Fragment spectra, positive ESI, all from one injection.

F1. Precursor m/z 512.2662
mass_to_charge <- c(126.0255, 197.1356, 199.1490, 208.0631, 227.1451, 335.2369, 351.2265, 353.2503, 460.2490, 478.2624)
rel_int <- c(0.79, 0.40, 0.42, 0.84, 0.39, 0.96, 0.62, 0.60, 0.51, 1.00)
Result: C26H42NO7S+; most likely C26H41NO7S as [M+H]+. No structure assigned. Likely class: Steroids and steroid derivatives. This scan alone may not settle the call. RT 3.9 min.
Peaks: m/z 197.1356 C12H21S+ | m/z 199.1490 C15H19+ | m/z 208.0631 C7H14NO4S+ | m/z 227.1451 C13H23OS+
Chance of each structure for C26H41NO7S [M+H]+: CC(CCC(=O)NCCS(=O)(=O)O)C1CCC2C3C(=O)CC4CC(O)CCC4(C)C3CC(=O)C12C (in silico): 0.10 | other: 0.90

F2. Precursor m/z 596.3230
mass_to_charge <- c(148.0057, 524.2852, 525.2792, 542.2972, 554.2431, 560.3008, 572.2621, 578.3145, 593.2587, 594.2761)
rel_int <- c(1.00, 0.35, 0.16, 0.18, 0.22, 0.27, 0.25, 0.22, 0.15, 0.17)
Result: [M+Na]+ of C29H51NO8S; a weak lead is CC(CCC(O)C(C)C(=O)NCCS(=O)(=O)O)C1CCC2C3C(O)CC4CC(O)CCC4(C)C3CC(O)C12C or something close to it. Likely class: Steroids and steroid derivatives. RT 4.5 min.
Peaks: m/z 148.0057 C4H6NO3S+ | m/z 578.3145 C29H49NNaO7S+
Chance of each structure for C29H51NO8S [M+Na]+: CC(CCC(O)C(C)C(=O)NCCS(=O)(=O)O)C1CCC2C3C(O)CC4CC(O)CCC4(C)C3CC(O)C12C: 0.15 | other: 0.85

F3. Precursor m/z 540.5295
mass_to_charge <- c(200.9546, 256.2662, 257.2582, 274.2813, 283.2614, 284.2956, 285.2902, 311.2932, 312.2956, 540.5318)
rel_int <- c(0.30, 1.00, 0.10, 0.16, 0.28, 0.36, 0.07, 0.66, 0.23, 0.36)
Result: Ion formula probably C34H70NO3+. This scan alone may not settle the call. Some main peaks are unassigned, so the spectrum may be mixed. RT 8.0 min.

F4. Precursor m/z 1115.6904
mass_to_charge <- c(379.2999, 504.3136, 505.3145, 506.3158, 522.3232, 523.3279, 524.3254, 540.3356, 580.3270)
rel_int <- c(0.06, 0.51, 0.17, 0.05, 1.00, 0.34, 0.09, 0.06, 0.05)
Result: Composition C58H103N2O14S2+; not identified further. Some main peaks are unassigned, so the spectrum may be mixed. RT 4.9 min.

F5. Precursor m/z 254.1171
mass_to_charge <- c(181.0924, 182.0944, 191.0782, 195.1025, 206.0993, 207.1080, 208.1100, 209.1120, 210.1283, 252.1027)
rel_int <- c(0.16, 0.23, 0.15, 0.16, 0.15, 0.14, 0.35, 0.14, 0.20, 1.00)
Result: C16H16NO2+; most likely C16H15NO2 as [M+H]+. No structure assigned. RT 5.2 min.

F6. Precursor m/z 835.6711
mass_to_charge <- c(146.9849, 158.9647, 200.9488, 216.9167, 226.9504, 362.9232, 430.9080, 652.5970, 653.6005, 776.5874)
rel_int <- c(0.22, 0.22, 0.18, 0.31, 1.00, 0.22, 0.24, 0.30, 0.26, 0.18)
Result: Composition C47H93N2NaO6P+; not identified further. RT 9.1 min.

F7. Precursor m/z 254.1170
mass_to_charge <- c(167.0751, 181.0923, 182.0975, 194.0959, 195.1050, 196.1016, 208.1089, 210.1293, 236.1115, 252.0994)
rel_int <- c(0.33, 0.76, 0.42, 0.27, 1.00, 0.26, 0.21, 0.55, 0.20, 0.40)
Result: C16H16NO2+; most likely C16H15NO2 as [M+H]+. No structure assigned. RT 5.2 min.

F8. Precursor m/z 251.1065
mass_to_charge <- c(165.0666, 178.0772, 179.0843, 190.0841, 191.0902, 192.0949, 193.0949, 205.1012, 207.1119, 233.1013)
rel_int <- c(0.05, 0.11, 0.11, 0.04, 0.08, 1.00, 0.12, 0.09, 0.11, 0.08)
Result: Ranked ion formulas (unconfirmed): C17H15O2+ (44% of fragment height). Assuming C17H15O2+: peaks explained: 205.1012 C16H13+, 179.0843 C14H11+. RT 5.7 min.

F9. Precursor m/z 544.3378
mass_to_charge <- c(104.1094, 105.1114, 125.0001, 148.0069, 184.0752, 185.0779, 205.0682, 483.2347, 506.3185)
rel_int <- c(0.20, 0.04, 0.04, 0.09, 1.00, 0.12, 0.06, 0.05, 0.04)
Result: Tentatively the lipid LPC 20:4 (C28H50NO7P, [M+H]+). This scan alone may not settle the call. RT 5.8 min.
Peaks: m/z 125.0001 C2H6O4P+ | m/z 184.0752 C12H10NO+ | m/z 506.3185 C25H49NO7P+

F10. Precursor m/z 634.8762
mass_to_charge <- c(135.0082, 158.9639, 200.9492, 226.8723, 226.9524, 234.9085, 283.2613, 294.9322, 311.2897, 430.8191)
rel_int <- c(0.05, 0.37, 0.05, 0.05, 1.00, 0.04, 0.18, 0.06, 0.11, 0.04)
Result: Reads as inorganic or metal-containing ion. RT 9.2 min.

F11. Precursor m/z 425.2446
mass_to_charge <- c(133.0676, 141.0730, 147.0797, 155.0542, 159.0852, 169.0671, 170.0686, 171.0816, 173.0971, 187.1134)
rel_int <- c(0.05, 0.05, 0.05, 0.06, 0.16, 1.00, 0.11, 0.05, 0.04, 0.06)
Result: Ion formula probably C25H38KO3+. Another ion of the same compound would help confirm this. Some main peaks are unassigned, so the spectrum may be mixed. RT 5.3 min.

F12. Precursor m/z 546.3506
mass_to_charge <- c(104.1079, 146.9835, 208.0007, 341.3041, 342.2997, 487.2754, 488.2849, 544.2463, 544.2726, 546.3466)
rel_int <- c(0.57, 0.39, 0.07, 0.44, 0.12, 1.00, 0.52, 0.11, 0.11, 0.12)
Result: Tentatively the lipid LPC 18:0 (C26H54NO7P, [M+Na]+). RT 6.4 min.
Peaks: m/z 104.1079 C5H14NO+ | m/z 146.9835 C4H4O4P+ | m/z 341.3041 C21H41O3+ | m/z 342.2997 C20H40NO3+ | m/z 487.2754 C23H45NaO7P+ | m/z 546.3466 C26H54NNaO7P+ (precursor)

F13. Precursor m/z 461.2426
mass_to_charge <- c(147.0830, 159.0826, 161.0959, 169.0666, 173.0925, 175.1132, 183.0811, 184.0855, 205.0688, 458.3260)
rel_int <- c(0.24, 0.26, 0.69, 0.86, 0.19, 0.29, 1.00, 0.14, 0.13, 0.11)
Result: Ion formula probably C28H38KO3+. Another ion of the same compound would help confirm this. RT 5.7 min.

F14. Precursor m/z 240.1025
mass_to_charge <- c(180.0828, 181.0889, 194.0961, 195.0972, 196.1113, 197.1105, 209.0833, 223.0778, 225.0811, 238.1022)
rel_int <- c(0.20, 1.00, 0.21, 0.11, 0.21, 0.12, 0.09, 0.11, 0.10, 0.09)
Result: Ion formula probably C15H14NO2+. RT 5.2 min.
Peaks: m/z 194.0961 C14H12N+ | m/z 196.1113 C14H14N+
Chance of each structure for C15H13NO2 [M+H]+: Hydroxyacetylaminofluorene, CC(=O)N(O)c1ccc2c(c1)Cc1ccccc1-2: 0.11 | other: 0.89

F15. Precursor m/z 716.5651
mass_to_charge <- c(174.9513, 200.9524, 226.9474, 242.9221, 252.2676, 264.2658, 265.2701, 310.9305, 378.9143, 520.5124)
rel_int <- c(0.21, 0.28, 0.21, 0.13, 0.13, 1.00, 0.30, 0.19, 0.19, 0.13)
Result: C40H78NO9+; most likely C40H77NO9 as [M+H]+. No structure assigned. Some main peaks are unassigned, so the spectrum may be mixed. RT 8.5 min.

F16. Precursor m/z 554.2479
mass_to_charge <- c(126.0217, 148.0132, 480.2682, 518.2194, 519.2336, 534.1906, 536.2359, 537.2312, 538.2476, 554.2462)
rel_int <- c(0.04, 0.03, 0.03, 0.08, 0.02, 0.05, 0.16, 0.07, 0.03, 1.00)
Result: Ion formula probably C29H36N3O8+. This scan alone may not settle the call. RT 4.3 min.

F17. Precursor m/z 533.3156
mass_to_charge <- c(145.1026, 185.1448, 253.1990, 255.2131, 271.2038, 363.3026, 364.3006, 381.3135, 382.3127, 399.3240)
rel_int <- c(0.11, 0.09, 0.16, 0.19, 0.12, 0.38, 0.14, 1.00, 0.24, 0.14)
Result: Composition C27H49O8S+; not identified further. Some main peaks are unassigned, so the spectrum may be mixed. RT 5.0 min.

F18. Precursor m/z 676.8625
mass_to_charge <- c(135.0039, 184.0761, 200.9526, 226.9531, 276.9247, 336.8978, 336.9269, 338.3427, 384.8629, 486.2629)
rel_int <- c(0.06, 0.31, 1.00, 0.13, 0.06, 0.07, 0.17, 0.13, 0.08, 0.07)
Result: Reads as inorganic or metal-containing ion. RT 8.4 min.

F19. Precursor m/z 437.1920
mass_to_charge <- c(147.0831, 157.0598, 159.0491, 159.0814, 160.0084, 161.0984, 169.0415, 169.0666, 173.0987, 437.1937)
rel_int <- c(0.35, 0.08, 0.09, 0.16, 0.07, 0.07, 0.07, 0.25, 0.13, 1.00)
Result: Ion formula probably C24H30NaO6+. This scan alone may not settle the call. RT 5.4 min.

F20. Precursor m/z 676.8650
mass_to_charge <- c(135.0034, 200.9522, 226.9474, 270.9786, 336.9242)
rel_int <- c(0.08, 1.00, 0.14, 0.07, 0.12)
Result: Reads as inorganic or metal-containing ion. RT 9.1 min.

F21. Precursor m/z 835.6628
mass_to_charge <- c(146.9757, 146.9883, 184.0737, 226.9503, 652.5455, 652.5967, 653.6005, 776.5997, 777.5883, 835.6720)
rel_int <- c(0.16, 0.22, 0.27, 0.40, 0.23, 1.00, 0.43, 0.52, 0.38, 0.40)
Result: Probably SM 42:2;O2, C47H93N2O6P, as [M+Na]+. RT 8.5 min.
Peaks: m/z 777.5883 C43H83N2NaO6P+ | m/z 835.6720 C47H93N2NaO6P+ (precursor)

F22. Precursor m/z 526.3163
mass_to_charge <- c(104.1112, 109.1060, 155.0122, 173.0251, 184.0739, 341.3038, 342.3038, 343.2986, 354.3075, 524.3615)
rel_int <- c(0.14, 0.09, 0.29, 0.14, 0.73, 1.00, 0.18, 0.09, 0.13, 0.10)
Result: Tentatively the lipid LPS 18:0 (C24H48NO9P, [M+H]+). RT 6.5 min.
Peaks: m/z 341.3038 C21H41O3+

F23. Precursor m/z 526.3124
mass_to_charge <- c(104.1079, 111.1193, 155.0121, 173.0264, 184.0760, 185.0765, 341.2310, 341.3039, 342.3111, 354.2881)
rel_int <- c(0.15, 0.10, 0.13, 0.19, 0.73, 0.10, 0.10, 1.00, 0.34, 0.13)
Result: Tentatively the lipid LPS 18:0 (C24H48NO9P, [M+H]+). RT 6.6 min.
Peaks: m/z 104.1079 C5H14NO+ | m/z 184.0760 C12H10NO+ | m/z 341.2310 C19H33O5+ | m/z 341.3039 C21H41O3+

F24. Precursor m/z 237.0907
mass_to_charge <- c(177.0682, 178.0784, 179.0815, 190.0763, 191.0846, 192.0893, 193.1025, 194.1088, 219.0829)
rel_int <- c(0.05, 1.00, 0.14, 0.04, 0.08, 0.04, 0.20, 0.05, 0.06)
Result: C16H13O2+; most likely C16H12O2 as [M+H]+. No structure assigned. RT 5.4 min.
Peaks: m/z 177.0682 C14H9+ | m/z 191.0846 C15H11+ | m/z 193.1025 C15H13+

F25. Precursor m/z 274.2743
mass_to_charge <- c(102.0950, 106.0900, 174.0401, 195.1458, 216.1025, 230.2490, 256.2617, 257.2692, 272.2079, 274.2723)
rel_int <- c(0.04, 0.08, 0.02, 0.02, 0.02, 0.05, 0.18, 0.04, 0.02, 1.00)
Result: Ion formula probably C16H36NO2+. RT 4.8 min.
Peaks: m/z 230.2490 C14H32NO+ | m/z 256.2617 C16H34NO+ | m/z 274.2723 C16H36NO2+ (precursor)
Chance of each structure: Palmitic acid, CCCCCCCCCCCCCCCC(=O)O as [M+NH4]+: 0.28 | Lauryldiethanolamine, CCCCCCCCCCCCN(CCO)CCO as [M+H]+: 0.05 | other: 0.67

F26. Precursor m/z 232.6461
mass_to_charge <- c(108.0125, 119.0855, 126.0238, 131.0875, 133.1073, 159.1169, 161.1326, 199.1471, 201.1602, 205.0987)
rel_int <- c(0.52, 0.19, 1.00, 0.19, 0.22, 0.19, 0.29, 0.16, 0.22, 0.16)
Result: No annotation. RT 4.7 min.

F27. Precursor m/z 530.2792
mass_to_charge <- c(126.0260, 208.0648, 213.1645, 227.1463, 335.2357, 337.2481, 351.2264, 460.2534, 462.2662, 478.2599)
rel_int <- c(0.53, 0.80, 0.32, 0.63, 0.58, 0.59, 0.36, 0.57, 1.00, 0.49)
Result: Ion formula probably C26H44NO8S+. Likely class: Steroids and steroid derivatives. RT 3.9 min.
Peaks: m/z 208.0648 C7H14NO4S+ | m/z 213.1645 C16H21+ | m/z 227.1463 C13H23OS+ | m/z 335.2357 C24H31O+

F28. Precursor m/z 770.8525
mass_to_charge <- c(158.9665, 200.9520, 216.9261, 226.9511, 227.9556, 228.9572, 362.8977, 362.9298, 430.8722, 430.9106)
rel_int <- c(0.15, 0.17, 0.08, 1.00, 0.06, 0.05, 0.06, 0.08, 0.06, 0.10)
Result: Likely salt cluster ion: C11H7O18F6Na10+. RT 9.3 min.

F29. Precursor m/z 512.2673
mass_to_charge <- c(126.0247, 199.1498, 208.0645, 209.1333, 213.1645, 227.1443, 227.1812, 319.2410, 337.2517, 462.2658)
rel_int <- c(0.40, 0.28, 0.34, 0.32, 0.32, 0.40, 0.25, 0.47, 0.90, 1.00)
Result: Ion formula probably C26H42NO7S+. RT 3.8 min.
Peaks: m/z 199.1498 C12H23S+ | m/z 208.0645 C7H14NO4S+ | m/z 209.1333 C16H17+ | m/z 213.1645 C16H21+ | m/z 319.2410 C24H31+ | m/z 337.2517 C24H33O+

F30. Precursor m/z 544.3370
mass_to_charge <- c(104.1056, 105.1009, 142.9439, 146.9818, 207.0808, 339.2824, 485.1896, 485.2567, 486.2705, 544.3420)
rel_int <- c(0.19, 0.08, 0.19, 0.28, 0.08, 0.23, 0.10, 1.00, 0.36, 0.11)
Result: Composition C26H52NNaO7P+; not identified further. Another ion of the same compound would help confirm this. RT 6.1 min.

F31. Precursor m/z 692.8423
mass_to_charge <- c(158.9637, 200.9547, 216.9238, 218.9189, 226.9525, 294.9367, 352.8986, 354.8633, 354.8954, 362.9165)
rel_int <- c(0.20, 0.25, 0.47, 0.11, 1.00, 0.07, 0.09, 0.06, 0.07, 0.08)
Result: Reads as inorganic or metal-containing ion. RT 9.0 min.

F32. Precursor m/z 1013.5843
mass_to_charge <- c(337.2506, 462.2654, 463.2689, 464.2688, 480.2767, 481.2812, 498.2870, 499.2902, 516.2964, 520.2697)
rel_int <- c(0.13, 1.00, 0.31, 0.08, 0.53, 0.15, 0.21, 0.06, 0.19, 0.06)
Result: Ion formula probably C52H89N2O13S2+. Another ion of the same compound would help confirm this. RT 4.4 min.

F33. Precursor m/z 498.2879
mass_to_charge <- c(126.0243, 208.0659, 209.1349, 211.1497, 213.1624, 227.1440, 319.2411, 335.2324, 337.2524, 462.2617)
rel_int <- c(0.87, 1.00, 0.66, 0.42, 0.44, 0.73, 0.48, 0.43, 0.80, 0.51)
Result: Composition C26H44NO6S+; not identified further. Likely class: Steroids and steroid derivatives. RT 3.8 min.
Peaks: m/z 209.1349 C13H21S+ | m/z 213.1624 C16H21+ | m/z 319.2411 C24H31+

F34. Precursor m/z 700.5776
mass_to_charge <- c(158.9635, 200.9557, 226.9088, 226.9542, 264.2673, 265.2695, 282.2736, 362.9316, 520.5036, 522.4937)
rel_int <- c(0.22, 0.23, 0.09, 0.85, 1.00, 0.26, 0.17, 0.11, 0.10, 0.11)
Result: C40H78NO8+; most likely C40H77NO8 as [M+H]+. No structure assigned. Some main peaks are unassigned, so the spectrum may be mixed. RT 8.8 min.

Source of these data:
Source given for the study: animalia
Acquired on: maXis
Preparation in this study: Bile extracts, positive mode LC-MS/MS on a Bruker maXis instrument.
Material: bile
Method: positive mode LC-MS/MS, maXis
Dataset: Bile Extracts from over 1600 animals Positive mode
